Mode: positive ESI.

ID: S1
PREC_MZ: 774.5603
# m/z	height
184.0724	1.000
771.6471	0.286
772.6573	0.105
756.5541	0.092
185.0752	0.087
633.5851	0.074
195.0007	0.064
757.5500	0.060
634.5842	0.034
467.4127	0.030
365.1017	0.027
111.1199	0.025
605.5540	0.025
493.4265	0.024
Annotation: Best ion formula, uncertain: C42H81NO9P+. Estimated probability 0.58. tR 583 s.
Fragment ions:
  756.5541 C42H79NO8P+ (H2O lost)

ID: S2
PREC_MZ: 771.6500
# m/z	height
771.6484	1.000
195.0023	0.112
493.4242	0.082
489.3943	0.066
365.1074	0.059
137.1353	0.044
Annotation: Best ion formula, uncertain: C49H87O6+. tR 645 s.

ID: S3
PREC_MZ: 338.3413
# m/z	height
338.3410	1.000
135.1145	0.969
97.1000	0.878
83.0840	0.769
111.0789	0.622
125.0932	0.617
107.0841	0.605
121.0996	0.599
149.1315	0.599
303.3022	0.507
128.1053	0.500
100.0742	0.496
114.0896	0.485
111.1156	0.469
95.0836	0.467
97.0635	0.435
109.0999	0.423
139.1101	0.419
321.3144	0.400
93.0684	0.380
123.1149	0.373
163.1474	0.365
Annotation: C22H44NO+; most likely C22H43NO as [M+H]+. No structure assigned. Class: Fatty Acyls. Estimated probability 0.96. tR 584 s.
Fragment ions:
  338.3410 C22H44NO+ precursor
  321.3144 C22H41O+ (NH3 lost)
  303.3022 C22H39+ (H2O + NH3 lost)
  163.1474 C12H19+ (C10H25NO lost)
  149.1315 C11H17+ (C11H27NO lost)
  139.1101 C9H15O+ (C13H29N lost)
  135.1145 C10H15+
  128.1053 C7H14NO+
  125.0932 C8H13O+
  123.1149 C9H15+
  121.0996 C9H13+
  114.0896 C6H12NO+
  111.1156 C8H15+
  111.0789 C7H11O+
  109.0999 C8H13+
  107.0841 C8H11+
  100.0742 C5H10NO+
  97.1000 C7H13+
  97.0635 C6H9O+
  95.0836 C7H11+
  93.0684 C7H9+
  83.0840 C6H11+

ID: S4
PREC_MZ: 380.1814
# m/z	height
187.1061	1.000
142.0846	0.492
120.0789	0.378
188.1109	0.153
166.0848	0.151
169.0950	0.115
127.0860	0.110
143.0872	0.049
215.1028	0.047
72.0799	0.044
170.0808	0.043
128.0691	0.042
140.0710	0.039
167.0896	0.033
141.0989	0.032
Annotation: [M+H]+ of C18H25N3O6; a weak lead is Asp-Val-Phe, CC(C)C(NC(=O)C(N)CC(=O)O)C(=O)NC(Cc1ccccc1)C(=O)O or something close to it. Class: Polypeptides. Estimated probability 0.70. tR 203 s.
Structure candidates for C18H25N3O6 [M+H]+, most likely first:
  Asp-Val-Phe, CC(C)C(NC(=O)C(N)CC(=O)O)C(=O)NC(Cc1ccccc1)C(=O)O 0.70
  something else 0.30
Fragment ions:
  187.1061 C8H15N2O3+ (C10H11NO3 lost)
  170.0808 C8H12NO3+
  169.0950 C8H13N2O2+
  166.0848 C9H12NO2+
  142.0846 C7H12NO2+
  128.0691 C6H10NO2+
  127.0860 C6H11N2O+
  120.0789 C8H10N+
  72.0799 C4H10N+

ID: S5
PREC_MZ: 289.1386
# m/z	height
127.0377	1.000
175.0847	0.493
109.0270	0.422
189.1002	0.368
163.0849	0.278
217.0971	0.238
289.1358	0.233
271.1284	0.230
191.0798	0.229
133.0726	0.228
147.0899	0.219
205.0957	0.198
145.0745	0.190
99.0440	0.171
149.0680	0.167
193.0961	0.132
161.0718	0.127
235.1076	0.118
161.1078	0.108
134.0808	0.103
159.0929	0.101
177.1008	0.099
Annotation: C12H21N2O6+; most likely C12H20N2O6 as [M+H]+. No structure assigned. Class: Diazines. Estimated probability 0.76. tR 23 s.
Structure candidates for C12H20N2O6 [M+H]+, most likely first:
  1-[5-(3,4-dihydroxybutyl)pyrazin-2-yl]butane-1,2,3,4-tetrol, OCC(O)CCc1cnc(C(O)C(O)C(O)CO)cn1 0.10
  OCCC(O)Cc1cnc(C(O)C(O)C(O)CO)cn1 0.06
  CC(O)C(O)Cc1cnc(C(O)C(O)C(O)CO)cn1 (in silico) 0.03
  something else 0.81
Fragment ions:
  289.1358 C12H21N2O6+ precursor
  271.1284 C12H19N2O5+ (H2O lost)
  235.1076 C12H15N2O3+ (3 H2O lost)
  217.0971 C12H13N2O2+ (H8O4 lost)
  205.0957 C11H13N2O2+ (CH8O4 lost)
  193.0961 C10H13N2O2+ (C2H8O4 lost)
  191.0798 C10H11N2O2+ (C2H10O4 lost)
  189.1002 C11H13N2O+ (CH8O5 lost)
  177.1008 C10H13N2O+ (C2H8O5 lost)
  175.0847 C10H11N2O+ (C2H10O5 lost)
  163.0849 C9H11N2O+ (C3H10O5 lost)
  149.0680 C8H9N2O+ (C4H12O5 lost)
  147.0899 C9H11N2+ (C3H10O6 lost)
  145.0745 C9H9N2+ (C3H12O6 lost)
  134.0808 C5H12NO3+ (C7H9NO3 lost)
  127.0377 C6H7O3+ (C6H14N2O3 lost)
  109.0270 C6H5O2+ (C6H16N2O4 lost)
  99.0440 C5H7O2+ (C7H14N2O4 lost)

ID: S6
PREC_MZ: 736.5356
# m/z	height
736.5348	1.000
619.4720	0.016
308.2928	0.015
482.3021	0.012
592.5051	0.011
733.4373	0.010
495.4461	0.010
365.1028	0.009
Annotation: Tentatively the lipid HexCer 34:2;O3 (C40H75NO9, [M+Na]+). Another ion of the same compound would help confirm this. Estimated probability 0.86. tR 597 s.
Fragment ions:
  736.5348 C40H75NNaO9+ precursor
  619.4720 C34H67O9+ (C6H8NNa lost)
  495.4461 C33H60NaO+

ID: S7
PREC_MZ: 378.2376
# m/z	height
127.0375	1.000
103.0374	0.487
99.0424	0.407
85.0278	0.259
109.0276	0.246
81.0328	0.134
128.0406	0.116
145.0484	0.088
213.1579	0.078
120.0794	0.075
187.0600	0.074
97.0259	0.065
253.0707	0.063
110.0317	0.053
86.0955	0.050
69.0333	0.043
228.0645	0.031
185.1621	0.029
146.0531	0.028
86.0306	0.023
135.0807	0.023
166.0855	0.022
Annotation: Best ion formula, uncertain: C20H32N3O4+. Estimated probability 0.61. tR 233 s.
Fragment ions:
  213.1579 C11H21N2O2+ (C9H11NO2 lost)
  145.0484 C6H9O4+
  127.0375 C6H7O3+
  120.0794 C8H10N+
  109.0276 C6H5O2+
  103.0374 C4H7O3+
  99.0424 C5H7O2+
  86.0955 C5H12N+
  85.0278 C4H5O2+
  81.0328 C5H5O+
  69.0333 C4H5O+

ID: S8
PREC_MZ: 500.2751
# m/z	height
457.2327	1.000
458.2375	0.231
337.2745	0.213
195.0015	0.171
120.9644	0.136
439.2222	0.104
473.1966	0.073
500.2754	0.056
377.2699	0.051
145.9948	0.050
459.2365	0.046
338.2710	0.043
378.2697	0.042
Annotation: C23H44NNaO7P+; most likely C23H44NO7P as [M+Na]+. No structure assigned. Class: Glycerophospholipids. A better scan would help confirm this. Estimated probability 0.91. tR 408 s.
Fragment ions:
  500.2754 C23H44NNaO7P+ precursor
  457.2327 C21H39NaO7P+ (C2H5N lost)
  439.2222 C21H37NaO6P+ (C2H7NO lost)
  145.9948 C2H6NNaO3P+

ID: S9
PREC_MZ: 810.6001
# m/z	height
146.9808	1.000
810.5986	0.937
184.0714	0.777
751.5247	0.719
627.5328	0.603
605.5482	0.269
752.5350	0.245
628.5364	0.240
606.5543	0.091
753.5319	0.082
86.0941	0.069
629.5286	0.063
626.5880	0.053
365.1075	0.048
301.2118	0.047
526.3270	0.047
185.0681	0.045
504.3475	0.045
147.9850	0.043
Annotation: Best ion formula, uncertain: C44H86NNaO8P+. A better scan would help confirm this. Estimated probability 0.89. tR 535 s.
Fragment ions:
  810.5986 C44H86NNaO8P+ precursor
  751.5247 C41H77NaO8P+ (C3H9N lost)
  146.9808 C2H5NaO4P+
  86.0941 C5H12N+

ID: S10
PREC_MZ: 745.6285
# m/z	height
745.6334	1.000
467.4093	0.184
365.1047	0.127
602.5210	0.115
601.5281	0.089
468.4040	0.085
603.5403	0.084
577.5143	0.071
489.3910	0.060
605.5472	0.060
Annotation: Best ion formula, uncertain: C45H86NaO6+. Estimated probability 0.60. tR 606 s.
Fragment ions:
  745.6334 C45H86NaO6+ precursor
  603.5403 C43H71O+ (C2H15NaO5 lost)
  601.5281 C36H73O6+ (C9H13Na lost)
  489.3910 C29H54NaO4+
  467.4093 C29H55O4+

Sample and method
Source given for the study: food metagenome
Mass spectrometer: maXis
Study design: Untargeted LC-MS/MS metabolomics of commercial candy and confectionery products from the Global FoodOmics project. Each food item is extracted with ethanol and compared across product types; blanks and a standard mix are included.
Preparation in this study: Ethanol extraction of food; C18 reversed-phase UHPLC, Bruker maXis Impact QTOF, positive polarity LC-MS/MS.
Run details: method: C18 RP-UHPLC, positive mode, maXis Impact; material: TWIX_Chocolate_Fudge_Cookie_Bars; extract: ethanol
Title: GFOP - Food - Plate23 candy complex
